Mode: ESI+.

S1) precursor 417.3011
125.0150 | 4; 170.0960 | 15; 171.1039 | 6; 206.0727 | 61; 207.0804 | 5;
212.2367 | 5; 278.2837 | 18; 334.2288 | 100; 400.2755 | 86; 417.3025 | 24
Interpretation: Mass differences fit NH3 to 400.2755. Fragments with one fitting formula: 170.0960 C12H12N+. Ranked ion formulas (unconfirmed): C26H42ClN2+ (96% of fragment height). RT 2060 s.

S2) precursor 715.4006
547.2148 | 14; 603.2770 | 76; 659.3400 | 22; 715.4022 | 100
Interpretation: Mass differences fit C4H8 to 659.3400. Ranked ion formulas (unconfirmed): C38H60NaO11+ (100% of fragment height). RT 2008 s.

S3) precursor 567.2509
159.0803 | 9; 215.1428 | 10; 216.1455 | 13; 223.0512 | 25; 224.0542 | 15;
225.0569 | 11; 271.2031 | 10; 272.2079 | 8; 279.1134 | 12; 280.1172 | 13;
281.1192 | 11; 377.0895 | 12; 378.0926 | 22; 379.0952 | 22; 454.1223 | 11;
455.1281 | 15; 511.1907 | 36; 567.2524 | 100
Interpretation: Mass differences fit C4H8 to 511.1907. RT 2134 s.

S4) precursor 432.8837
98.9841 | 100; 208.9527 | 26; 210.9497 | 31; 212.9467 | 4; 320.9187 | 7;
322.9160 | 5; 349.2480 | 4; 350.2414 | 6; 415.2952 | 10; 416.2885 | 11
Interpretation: Likely inorganic or metal-containing ion. RT 2012 s.

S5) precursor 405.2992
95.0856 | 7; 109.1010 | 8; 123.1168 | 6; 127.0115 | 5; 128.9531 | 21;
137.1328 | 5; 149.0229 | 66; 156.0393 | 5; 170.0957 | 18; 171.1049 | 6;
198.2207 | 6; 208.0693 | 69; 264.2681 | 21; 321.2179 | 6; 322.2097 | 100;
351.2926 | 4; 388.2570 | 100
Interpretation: Tentative composition C25H41O4+. A better scan would help confirm this. RT 2002 s.

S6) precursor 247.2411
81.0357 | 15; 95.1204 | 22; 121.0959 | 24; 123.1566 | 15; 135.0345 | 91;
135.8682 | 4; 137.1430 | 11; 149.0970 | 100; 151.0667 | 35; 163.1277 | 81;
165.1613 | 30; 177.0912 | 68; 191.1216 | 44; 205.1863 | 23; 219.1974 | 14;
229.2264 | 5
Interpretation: The ion is C18H31+. A better scan would help confirm this. Some main peaks are unassigned, so the spectrum may be mixed. RT 2032 s.

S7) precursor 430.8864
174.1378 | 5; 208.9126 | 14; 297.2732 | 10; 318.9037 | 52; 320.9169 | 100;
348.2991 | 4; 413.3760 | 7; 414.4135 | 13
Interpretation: Likely inorganic or metal-containing ion. A better scan would help confirm this. RT 2103 s.

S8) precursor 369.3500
95.0854 | 11 <C7H11+>; 109.1009 | 12 <C8H13+>; 121.1009 | 7 <C9H13+>; 123.1165 | 8 <C9H15+>; 135.1165 | 18 <C10H15+>;
147.1164 | 23 <C11H15+>; 149.1320 | 9 <C11H17+>; 161.1320 | 22 <C12H17+>; 175.1475 | 10 <C13H19+>; 189.1631 | 7 <C14H21+>;
203.1787 | 7 <C15H23+>; 215.1787 | 9 <C16H23+>; 233.2256 | 7 <C17H29+>; 243.2102 | 9 <C18H27+>; 257.2256 | 6 <C19H29+>;
259.2411 | 9 <C19H31+>; 327.0772 | 19; 369.3507 | 100 <C27H45+ precursor>
Interpretation: [M+H-H2O]+ of C27H46O; a weak lead is Cholesterol, CC(C)CCCC(C)C1CCC2C3CC=C4CC(O)CCC4(C)C3CCC12C or something close to it. RT 2057 s.
Chance of each structure for C27H46O [M+H-H2O]+: Cholesterol, CC(C)CCCC(C)C1CCC2C3CC=C4CC(O)CCC4(C)C3CCC12C (0.30); something else (0.70)

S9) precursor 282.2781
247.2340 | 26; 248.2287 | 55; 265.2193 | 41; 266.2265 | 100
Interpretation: Tentative composition C18H36NO+. Some main peaks are unassigned, so the spectrum may be mixed. RT 2088 s.

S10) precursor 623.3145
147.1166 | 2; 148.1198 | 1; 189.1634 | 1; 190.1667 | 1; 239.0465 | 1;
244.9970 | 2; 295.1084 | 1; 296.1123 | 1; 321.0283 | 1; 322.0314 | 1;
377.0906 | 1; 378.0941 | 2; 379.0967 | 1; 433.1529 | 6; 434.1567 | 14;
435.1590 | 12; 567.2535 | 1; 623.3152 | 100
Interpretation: Tentative composition C33H51O7P2+. The selected precursor is its M+2 isotope peak. RT 2122 s.

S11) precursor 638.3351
316.1051 | 4 <C10H24NO6P2+>; 553.5151 | 5; 581.2880 | 14; 582.3437 | 100 <C31H54NO5P2+>; 620.0724 | 7
Interpretation: Tentative composition C33H54NO7P2+. Another ion of the same compound would help confirm this. RT 2116 s.

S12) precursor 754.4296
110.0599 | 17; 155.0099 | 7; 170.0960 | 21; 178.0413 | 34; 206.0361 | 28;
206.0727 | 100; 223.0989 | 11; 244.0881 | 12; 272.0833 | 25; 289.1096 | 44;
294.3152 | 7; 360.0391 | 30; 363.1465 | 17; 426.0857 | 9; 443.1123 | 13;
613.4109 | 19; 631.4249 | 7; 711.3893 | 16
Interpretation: Mass differences fit C2H8NO4P to 613.4109. Fragments with one fitting formula: 170.0960 C12H12N+, 110.0599 C6H8NO+. RT 2044 s.

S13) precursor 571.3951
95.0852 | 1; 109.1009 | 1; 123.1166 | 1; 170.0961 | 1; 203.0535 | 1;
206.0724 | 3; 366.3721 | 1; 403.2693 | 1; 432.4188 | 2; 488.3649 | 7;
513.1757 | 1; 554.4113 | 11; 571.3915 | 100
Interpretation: Fragments with one fitting formula: 170.0961 C12H12N+, 123.1166 C9H15+, 109.1009 C8H13+, 95.0852 C7H11+. RT 2061 s.

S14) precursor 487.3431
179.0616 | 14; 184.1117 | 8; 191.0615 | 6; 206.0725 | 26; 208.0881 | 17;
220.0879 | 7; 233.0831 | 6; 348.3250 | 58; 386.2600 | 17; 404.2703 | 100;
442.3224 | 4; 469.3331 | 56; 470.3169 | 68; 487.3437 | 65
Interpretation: Mass differences fit NH3 to 470.3169, H2O to 469.3331. Ranked ion formulas (unconfirmed): C30H48ClN2O+ (97% of fragment height). If right, neutral C30H47ClN2O, [M+H]+. Assuming C30H48ClN2O+: fragment formulas: 470.3169 C30H45ClNO+, 469.3331 C30H46ClN2+, 442.3224 C29H45ClN+, 404.2703 C25H39ClNO+, 386.2600 C25H37ClN+, 348.3250 C23H42NO+, 233.0831 C13H14ClN2+, 220.0879 C13H15ClN+, 208.0881 C12H15ClN+, 206.0725 C12H13ClN+, 191.0615 C12H12Cl+, 184.1117 C13H14N+, 179.0616 C11H12Cl+. RT 2069 s.

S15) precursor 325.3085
95.0855 | 67 <C7H11+>; 97.1011 | 64 <C7H13+>; 109.1012 | 80 <C8H13+>; 111.1161 | 24 <C8H15+>; 123.1168 | 45 <C9H15+>;
128.9532 | 22; 137.1319 | 16 <C10H17+>; 151.1482 | 25 <C11H19+>; 166.9286 | 15; 179.0327 | 16;
233.1641 | 16; 233.7915 | 14; 234.2400 | 15; 257.2463 | 100 <C16H33O2+>; 257.9550 | 15;
265.9864 | 36; 271.2627 | 36 <C17H35O2+>
Interpretation: Tentative composition C21H41O2+. RT 2028 s.

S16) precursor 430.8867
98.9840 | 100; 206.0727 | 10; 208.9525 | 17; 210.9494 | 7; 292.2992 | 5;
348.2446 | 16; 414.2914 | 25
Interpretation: Likely inorganic or metal-containing ion. A better scan would help confirm this. RT 2011 s.

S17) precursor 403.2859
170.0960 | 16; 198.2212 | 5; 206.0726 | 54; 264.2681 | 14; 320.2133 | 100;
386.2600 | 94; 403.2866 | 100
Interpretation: Mass differences fit NH3 to 386.2600. Ranked ion formulas (unconfirmed): C25H40ClN2+ (100% of fragment height). If right, neutral C25H39ClN2, [M+H]+. Assuming C25H40ClN2+: fragment formulas: 386.2600 C25H37ClN+, 320.2133 C20H31ClN+, 264.2681 C18H34N+, 206.0726 C12H13ClN+, 198.2212 C13H28N+, 170.0960 C12H12N+. RT 2049 s.

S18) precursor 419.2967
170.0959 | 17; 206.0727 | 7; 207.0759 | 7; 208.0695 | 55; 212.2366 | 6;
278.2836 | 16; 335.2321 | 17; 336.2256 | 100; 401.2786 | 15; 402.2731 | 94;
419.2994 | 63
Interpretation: Fragments with one fitting formula: 170.0959 C12H12N+. Ranked ion formulas (unconfirmed): C21H40N4NaO3+ (83% of fragment height). RT 2074 s.

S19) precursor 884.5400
341.2976 | 15; 625.5439 | 100; 700.5630 | 6 <C47H74NO3+>; 797.8462 | 4; 798.5081 | 22 <C46H73NO8P+>;
867.5529 | 9
Interpretation: Tentative composition C50H79NO10P+. A better scan would help confirm this. RT 2077 s.

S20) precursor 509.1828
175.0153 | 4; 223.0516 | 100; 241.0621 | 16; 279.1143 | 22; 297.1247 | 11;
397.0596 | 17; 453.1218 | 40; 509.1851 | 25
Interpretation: Likely metal adduct ion. RT 2130 s.

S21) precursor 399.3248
95.0854 | 12 <C7H11+>; 97.1009 | 7 <C7H13+>; 109.1011 | 10 <C8H13+>; 111.0439 | 11 <C6H7O2+>; 111.1166 | 9 <C8H15+>;
121.0645 | 17 <C8H9O+>; 135.1165 | 10 <C10H15+>; 147.0800 | 9 <C10H11O+>; 159.0802 | 7 <C11H11O+>; 173.0956 | 16 <C12H13O+>;
187.1113 | 7 <C13H15O+>; 199.0726 | 17; 247.2413 | 14 <C18H31+>; 269.1894 | 12 <C19H25O+>; 341.2833 | 8 <C24H37O+>;
363.3037 | 8 <C27H39+>; 381.3145 | 54 <C27H41O+>; 399.3250 | 100 <C27H43O2+ precursor>
Interpretation: Tentative composition C27H43O2+. Likely class: Steroids and steroid derivatives. RT 2052 s.
Chance of each structure: CC(C)CCCC(C)C1CCC2C3CCC45OC4C(=O)C=CC5(C)C3CCC12C as [M+H]+ (0.07); CC(C)CCCC(C)C1CCC2C3CC(=O)C45CC4C(=O)CC5(C)C3CCC12C as [M+H]+ (0.06); CC(C)CCCC(C)C1CCC2C3CC=C4CC(=O)C(=O)CC4(C)C3CCC12C as [M+H]+ (0.06); C=C1CC(=O)C(O)CC1=CC=C1CCCC2(C)C1CCC2C(C)CCCC(C)C as [M+H]+ (0.06); C=C1CC(O)(O)C(O)CC1=CC=C1CCCC2(C)C1CCC2C(C)CCCC(C)C as [M+H-H2O]+ (0.05); something else (0.70)

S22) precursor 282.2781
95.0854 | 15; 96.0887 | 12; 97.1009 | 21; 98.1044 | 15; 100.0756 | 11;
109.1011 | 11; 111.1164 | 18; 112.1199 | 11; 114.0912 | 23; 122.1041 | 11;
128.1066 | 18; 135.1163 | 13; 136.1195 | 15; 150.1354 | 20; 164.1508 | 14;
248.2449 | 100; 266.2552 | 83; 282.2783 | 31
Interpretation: The ion is C18H36NO+. Some main peaks are unassigned, so the spectrum may be mixed. RT 2088 s.

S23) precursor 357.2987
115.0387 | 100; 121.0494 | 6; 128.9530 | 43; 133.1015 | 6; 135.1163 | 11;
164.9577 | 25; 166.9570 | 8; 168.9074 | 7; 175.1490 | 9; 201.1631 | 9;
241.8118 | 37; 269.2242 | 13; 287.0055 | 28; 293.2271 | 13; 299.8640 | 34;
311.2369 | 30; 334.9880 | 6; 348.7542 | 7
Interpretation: C21H41O4+; most likely C21H40O4 as [M+H]+. No structure assigned. RT 2003 s.

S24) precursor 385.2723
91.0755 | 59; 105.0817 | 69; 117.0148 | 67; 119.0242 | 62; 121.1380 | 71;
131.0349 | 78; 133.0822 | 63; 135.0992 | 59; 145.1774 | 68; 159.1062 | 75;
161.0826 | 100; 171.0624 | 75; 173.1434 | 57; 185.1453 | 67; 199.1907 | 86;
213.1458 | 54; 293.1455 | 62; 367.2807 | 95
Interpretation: Tentative composition C25H37O3+. A better scan would help confirm this. Some main peaks are unassigned, so the spectrum may be mixed. RT 2084 s.

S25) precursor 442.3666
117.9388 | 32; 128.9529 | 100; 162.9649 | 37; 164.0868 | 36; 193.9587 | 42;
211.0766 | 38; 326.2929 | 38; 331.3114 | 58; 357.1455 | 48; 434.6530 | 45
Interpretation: Tentative composition C29H48NO2+. A better scan would help confirm this. Some main peaks are unassigned, so the spectrum may be mixed. RT 1996 s.

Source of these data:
Source: Mus musculus
Instrument: LTQ Orbitrap Velos
Preparation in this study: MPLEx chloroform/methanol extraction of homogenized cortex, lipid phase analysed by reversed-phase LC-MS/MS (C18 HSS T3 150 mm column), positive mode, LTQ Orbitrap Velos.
Treatment: mock (PBS)
Strain: C57BL/6J
Material: brain cortex
Method: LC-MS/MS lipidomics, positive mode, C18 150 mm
Time: 4 days
Extract: MPLEx chloroform/methanol, lipid phase
Title: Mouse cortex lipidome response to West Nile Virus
